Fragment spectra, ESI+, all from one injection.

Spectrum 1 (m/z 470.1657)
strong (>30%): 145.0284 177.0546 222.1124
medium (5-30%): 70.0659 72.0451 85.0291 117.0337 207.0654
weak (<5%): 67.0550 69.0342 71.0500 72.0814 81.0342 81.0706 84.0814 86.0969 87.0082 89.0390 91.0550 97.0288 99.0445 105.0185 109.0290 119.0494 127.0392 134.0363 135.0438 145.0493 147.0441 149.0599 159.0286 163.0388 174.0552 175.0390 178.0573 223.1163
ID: Candidate ion formulas, none certain: C21H28NO11+ (score 0.76, explains 76%). Assuming C21H28NO11+: fragments: 222.1124 C12H16NO3+, 207.0654 C11H11O4+, 177.0546 C10H9O3+, 149.0599 C9H9O2+, 145.0284 C9H5O2+, 127.0392 C6H7O3+, 117.0337 C8H5O+, 85.0291 C4H5O2+. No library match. Collision energy 27.5.

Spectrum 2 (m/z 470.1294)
strong (>30%): 222.0761 [C11H12NO4+]
medium (5-30%): 70.0659 [C4H8N+] 207.0523 [C10H9NO4+•]
weak (<5%): 69.0343 74.0608 81.0341 84.0451 84.0815 85.0291 86.0971 87.0084 97.0289 99.0447 109.0288 116.0711 121.0286 127.0392 128.0709 144.0657 146.0602 174.0550 177.0548 188.0372 223.0800 300.0863
ID: Tentative composition C20H24NO12+. Collision energy 27.5.

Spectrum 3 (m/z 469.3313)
strong (>30%): 67.0551 [C5H7+] 81.0705 [C6H9+] 91.0547 [C7H7+] 93.0704 [C7H9+] 95.0497 [C6H7O+] 95.0862 [C7H11+] 105.0703 [C8H9+] 107.0859 [C8H11+] 109.1017 [C8H13+] 119.0859 [C9H11+] 121.1014 [C9H13+] 123.1172 [C9H15+] 131.0856 [C10H11+] 133.1013 [C10H13+] 135.1168 [C10H15+] 145.1011 [C11H13+] 147.1167 [C11H15+] 157.1012 [C12H13+] 159.1169 [C12H15+] 185.1330 [C14H17+] 187.1481 [C14H19+] 199.1487 [C15H19+] 201.1637 [C15H21+] 433.3106 [C30H41O2+ (loss of 2 H2O)] 451.3210 [C30H43O3+ (loss of H2O)] 469.3319 [C30H45O4+ precursor]
medium (5-30%): 69.0707 [C5H9+] 79.0549 [C6H7+] 143.0852 [C11H11+] 171.1172 [C13H15+] 173.1328 [C13H17+] 175.1485 [C13H19+] 183.1169 [C14H15+] 189.1639 [C14H21+] 295.2416 [C22H31+] 381.2786 [C26H37O2+ (loss of C4H8O2)]
ID: C30H45O4+; most likely C30H44O4 as [M+H]+. No structure assigned. Class: Prenol lipids. Collision energy 27.5.
Structure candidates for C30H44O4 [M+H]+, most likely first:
- CC1(C(=O)O)CCC2(C)CCC3(C)C(=C2C1)CC(=O)C1C2(C)CCC(=O)C(C)(C)C2CCC13C, p=0.08
- CC1(C)CCC23CCC4(C)C(CCC5C6(C)CC(=O)C(=O)C(C)(C)C6CCC54C)C2C1OC3=O, p=0.03
- something else, p=0.89

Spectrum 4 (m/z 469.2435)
strong (>30%): 67.0551 [C5H7+] 69.0343 [C4H5O+] 71.0500 [C4H7O+] 79.0551 [C6H7+] 81.0342 [C5H5O+] 81.0706 [C6H9+] 85.0291 [C4H5O2+] 91.0547 [C7H7+] 93.0705 [C7H9+] 95.0861 [C7H11+] 105.0703 [C8H9+] 107.0860 [C8H11+] 109.1016 [C8H13+] 119.0859 [C9H11+] 121.1015 [C9H13+] 127.0391 [C6H7O3+] 127.1119 [C8H15O+] 131.0855 [C10H11+] 133.1013 [C10H13+] 135.1169 [C10H15+] 145.1012 [C11H13+] 147.1170 [C11H15+] 159.1169 [C12H15+] 161.1324 [C12H17+]
medium (5-30%): 55.0550 [C4H7+] 69.0706 [C5H9+] 87.0083 [C3H3O3+] 95.0498 [C6H7O+] 97.0291 [C5H5O2+] 109.0286 [C6H5O2+] 143.0855 [C11H11+] 147.0807 [C10H11O+] 157.1009 [C12H13+] 203.1427 [C14H19O+] 203.1808 207.0658 [C11H11O4+]
ID: C24H37O9+; most likely C24H36O9 as [M+H]+. No structure assigned. Collision energy 27.5.

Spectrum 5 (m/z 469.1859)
strong (>30%): 67.0551 [C5H7+] 69.0343 [C4H5O+] 79.0549 [C6H7+] 81.0705 [C6H9+] 85.0291 [C4H5O2+] 91.0547 [C7H7+] 93.0705 [C7H9+] 95.0860 [C7H11+] 105.0703 [C8H9+] 107.0860 [C8H11+] 109.0288 [C6H5O2+] 109.1015 [C8H13+] 119.0860 [C9H11+] 121.1014 [C9H13+] 127.0393 [C6H7O3+] 131.0856 [C10H11+] 133.1018 [C10H13+] 143.0859 [C11H11+] 145.1015 [C11H13+] 147.1169 [C11H15+] 157.1011 [C12H13+] 159.1173 [C12H15+] 169.1009 [C13H13+] 193.1011 [C15H13+] 195.1173 [C15H15+] 197.1332 [C15H17+] 203.1789 [C15H23+] 225.1267 247.1120 [C18H15O+] 261.1279 [C19H17O+] 289.1218 [C20H17O2+] 317.1174 [C21H17O3+] 345.1122 373.1068 [C23H17O5+ (loss of C3H12O3)] 391.1178 [C23H19O6+ (loss of C3H10O2)] 409.1266
ID: Tentative composition C26H29O8+. Collision energy 27.5.

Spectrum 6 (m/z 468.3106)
strong (>30%): 121.0287 [C7H5O2+] 468.3120 [C29H42NO4+ precursor]
medium (5-30%): 86.0243 [C3H4NO2+] 104.0346 [C3H6NO3+] 107.0496 [C7H7O+] 164.0706 [C9H10NO2+] 180.0656 [C9H10NO3+] 264.1232 [C14H18NO4+]
weak (<5%): 57.0708 65.0394 67.0549 69.0706 71.0863 79.0548 81.0706 89.0602 91.0547 93.0705 95.0862 105.0701 107.0859 109.1015 111.0445 119.0856 121.1016 133.0859 133.1011 147.1169 155.0101 161.1331 162.0551 205.0861 296.2964 314.2774 332.1581 450.2719
ID: C29H42NO4+; most likely C29H41NO4 as [M+H]+. No structure assigned. Collision energy 27.5.

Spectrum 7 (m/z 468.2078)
strong (>30%): 90.0556 [C3H8NO2+] 109.0288 [C6H5O2+] 184.0969 [C9H14NO3+] 202.1074 [C9H16NO4+] 328.1391
medium (5-30%): 55.0187 [C3H3O+] 69.0343 [C4H5O+] 69.0707 [C5H9+] 69.8831 70.0294 [C3H4NO+] 72.0452 [C3H6NO+] 73.0292 [C3H5O2+] 81.0342 [C5H5O+] 85.0291 [C4H5O2+] 85.0655 [C5H9O+] 95.0496 [C6H7O+] 97.0290 [C5H5O2+] 98.0242 [C4H4NO2+] 99.0445 [C5H7O2+] 100.0398 [C4H6NO2+] 116.0346 [C4H6NO3+] 124.0758 [C7H10NO+] 127.0391 [C6H7O3+] 132.0658 [C5H10NO3+] 142.0863 [C7H12NO2+] 145.0495 [C6H9O4+] 199.0607 [C9H11O5+] 211.0968 [C11H15O4+] 220.1181 [C9H18NO5+] 230.1022 [C10H16NO5+] 234.0969 [C9H16NO6+] 262.1287 [C11H20NO6+] 310.1288 338.1190 346.1489 364.1605 [C15H26NO9+]
ID: C19H34NO12+; most likely C19H33NO12 as [M+H]+. No structure assigned. Collision energy 27.5.

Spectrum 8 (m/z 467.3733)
strong (>30%): 57.0708 [C4H9+] 67.0551 [C5H7+] 109.1016 [C8H13+] 467.3734 [C28H51O5+ precursor]
medium (5-30%): 55.0551 [C4H7+] 69.0707 [C5H9+] 71.0863 [C5H11+] 81.0706 [C6H9+] 83.0863 [C6H11+] 85.1019 [C6H13+] 91.0547 [C7H7+] 95.0861 [C7H11+] 97.1018 [C7H13+] 119.0859 [C9H11+] 123.1171 [C9H15+] 173.1174 [C9H17O3+] 239.2359
weak (<5%): 57.0344 59.0500 65.0394 68.0584 71.0499 79.0548 85.0654 93.0704 99.1176 107.0862 111.0810 137.0958 137.1329 155.1070 252.8754
ID: Tentative composition C28H51O5+. Collision energy 27.5.

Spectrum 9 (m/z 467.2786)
strong (>30%): 57.0708 [C4H9+] 67.0551 [C5H7+] 71.0863 [C5H11+] 81.0705 [C6H9+] 93.0704 [C7H9+] 95.0860 [C7H11+] 98.9847 109.1016 [C8H13+] 155.0105 175.0391 [C10H7O3+] 241.0865 [C15H13O3+] 247.0968 [C14H15O4+] 295.1330 [C19H19O3+] 313.1440 [C19H21O4+] 313.2735 331.1549 [C19H23O5+] 379.1906 [C24H27O4+ (loss of C5H12O)] 449.2656
medium (5-30%): 55.0551 [C4H7+] 69.0707 [C5H9+] 83.0862 [C6H11+] 85.0654 [C5H9O+] 85.1019 [C6H13+] 91.0548 [C7H7+] 105.0703 [C8H9+] 119.0857 [C9H11+] 135.1168 [C10H15+] 149.0598 [C9H9O2+] 161.1329 [C12H17+] 187.0391 [C11H7O3+] 223.0756 [C15H11O2+] 229.0857 [C14H13O3+] 243.1019 [C15H15O3+] 273.1482 [C17H21O3+] 291.1598 [C17H23O4+] 421.2712
ID: Tentative composition C29H39O5+. Collision energy 27.5.

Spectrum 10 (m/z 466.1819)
strong (>30%): 130.0653 [C9H8N+] 157.0760 [C10H9N2+] 242.0925 [C13H12N3O2+] 286.1185 [C15H16N3O3+]
medium (5-30%): 69.0343 [C4H5O+] 70.0659 [C4H8N+] 81.0340 [C5H5O+] 85.0291 [C4H5O2+] 86.0968 [C5H12N+] 97.0292 [C5H5O2+] 125.0713 [C6H9N2O+] 127.0393 [C6H7O3+] 146.0600 [C9H8NO+] 153.0658 [C7H9N2O2+] 258.1240 [C14H16N3O2+] 260.1027 [C13H14N3O3+] 268.1083 [C15H14N3O2+] 303.0499 [C15H11O7+] 304.0539 [C10H12N2O9+•] 304.1284
weak (<5%): 56.0503 70.9159 84.0449 [C4H6NO+] 84.0815 97.0399 105.0336 109.0287 [C6H5O2+] 115.0504 [C4H7N2O2+] 125.0347 [C5H5N2O2+] 134.0603 [C8H8NO+] 141.0659 145.0494 [C6H9O4+] 154.0496 158.0602 [C10H8NO+] 185.0713 [C11H9N2O+] 287.1206
ID: Tentative composition C21H28N3O9+. Collision energy 27.5.

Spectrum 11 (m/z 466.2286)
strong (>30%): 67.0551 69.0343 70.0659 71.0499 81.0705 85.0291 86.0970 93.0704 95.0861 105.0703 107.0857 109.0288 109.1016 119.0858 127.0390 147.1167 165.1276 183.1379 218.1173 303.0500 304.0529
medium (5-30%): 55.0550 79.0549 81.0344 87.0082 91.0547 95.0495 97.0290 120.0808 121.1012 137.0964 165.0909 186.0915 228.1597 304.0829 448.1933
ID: Small ions: 165.1276 C11H17O+, 147.1167 C11H15+, 137.0964 C9H13O+, 127.0390 C6H7O3+, 121.1012 C9H13+, 120.0808 C8H10N+, 119.0858 C9H11+, 109.1016 C8H13+, 109.0288 C6H5O2+, 107.0857 C8H11+, 105.0703 C8H9+, 95.0861 C7H11+, 95.0495 C6H7O+, 93.0704 C7H9+, 91.0547 C7H7+, 87.0082 C3H3O3+, 86.0970 C5H12N+. Formula: undetermined. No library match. Collision energy 27.5.

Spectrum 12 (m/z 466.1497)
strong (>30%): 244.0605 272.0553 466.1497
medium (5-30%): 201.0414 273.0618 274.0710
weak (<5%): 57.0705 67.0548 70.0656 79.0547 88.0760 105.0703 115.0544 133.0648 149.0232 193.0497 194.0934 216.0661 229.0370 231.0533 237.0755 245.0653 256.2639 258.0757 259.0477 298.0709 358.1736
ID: Candidate ion formulas, none certain: C25H24NO8+ (score 0.80, explains 87%). Assuming C25H24NO8+: fragments: 274.0710 C14H12NO5+, 273.0618 C11H13O8+, 272.0553 C14H10NO5+, 244.0605 C13H10NO4+, 237.0755 C12H13O5+, 193.0497 C10H9O4+, 149.0232 C8H5O3+. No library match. Collision energy 27.5.

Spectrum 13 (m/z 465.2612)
strong (>30%): 98.9846 [H4O4P+] 155.0105 [C3H8O5P+] 311.2580 [C19H35O3+]
medium (5-30%): 55.0187 [C3H3O+] 55.0551 [C4H7+] 57.0345 [C3H5O+] 57.0708 [C4H9+] 67.0550 [C5H7+] 69.0707 [C5H9+] 73.0292 [C3H5O2+] 81.0705 [C6H9+] 83.0862 [C6H11+] 93.0704 [C7H9+] 95.0859 [C7H11+] 97.1017 [C7H13+] 121.1017 [C9H13+] 237.2221 [C16H29O+] 312.2628 447.2505 [C22H40O7P+ (loss of H2O)]
weak (<5%): 53.0393 71.0862 [C5H11+] 79.0548 [C6H7+] 85.1017 91.0547 97.0651 107.0856 109.1016 111.0806 111.1170 123.1166 129.0549 135.1172 [C10H15+] 136.9999 211.0368 219.2108 229.0472
ID: Tentatively the lipid LPG 16:1 (C22H43O9P, [M+H-H2O]+). Collision energy 27.5.

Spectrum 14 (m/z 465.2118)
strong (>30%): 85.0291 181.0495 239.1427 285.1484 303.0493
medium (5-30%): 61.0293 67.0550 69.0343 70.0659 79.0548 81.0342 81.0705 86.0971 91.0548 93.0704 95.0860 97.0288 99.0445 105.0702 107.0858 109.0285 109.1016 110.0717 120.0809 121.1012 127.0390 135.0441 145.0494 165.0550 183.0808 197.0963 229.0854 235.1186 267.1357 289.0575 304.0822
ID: Neutral losses: C6H12O6 to 285.1484. Small ions: 145.0494 C6H9O4+, 127.0390 C6H7O3+, 121.1012 C9H13+, 120.0809 C8H10N+, 110.0717 C5H8N3+, 109.1016 C8H13+, 109.0285 C6H5O2+, 107.0858 C8H11+, 105.0702 C8H9+, 99.0445 C5H7O2+, 97.0288 C5H5O2+, 95.0860 C7H11+, 93.0704 C7H9+, 91.0548 C7H7+, 79.0548 C6H7+. Formula: undetermined. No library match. Collision energy 27.5.

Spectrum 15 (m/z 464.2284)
strong (>30%): 70.0659 [C4H8N+] 116.0709 [C5H10NO2+]
weak (<5%): 67.0549 79.0550 81.0342 81.0707 84.0815 91.0548 93.0705 95.0495 95.0861 105.0703 109.1015 121.0287 121.1015 136.0617 151.0753 181.0649 181.1225 260.0537 302.0677
ID: Tentative composition C24H34NO8+. Collision energy 27.5.

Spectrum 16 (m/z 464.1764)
strong (>30%): 105.0339 [C7H5O+] 181.0858 [C10H13O3+] 303.0498
medium (5-30%): 69.0343 [C4H5O+] 70.0660 81.0341 [C5H5O+] 85.0290 [C4H5O2+] 87.0083 [C3H3O3+] 97.0289 [C5H5O2+] 105.0189 [C3H5O4+] 109.0288 [C6H5O2+] 121.0650 [C8H9O+] 123.0443 [C7H7O2+] 127.0391 [C6H7O3+] 145.0498 [C6H9O4+] 199.0964 [C10H15O4+] 223.0965 [C12H15O4+] 249.0761 [C13H13O5+] 267.0860 [C13H15O6+] 289.1070 [C16H17O5+] 307.1169
weak (<5%): 53.0395 55.0187 79.0550 [C6H7+] 91.0548 [C7H7+] 93.0703 [C7H9+] 95.0497 99.0444 [C5H7O2+] 128.0711 137.0232 [C7H5O3+] 153.0182 [C7H5O4+] 159.0287 166.0626 229.0497 [C13H9O4+] 257.0440 265.1061
ID: C19H30NO12+; most likely C19H26O12 as [M+NH4]+. No structure assigned. Collision energy 27.5.

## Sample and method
Study organism: Citrus trifoliata
Acquired on: Q Exactive
Title: Reference metabolome of Citrus trifoliata, several tissues, redundant spectra removed
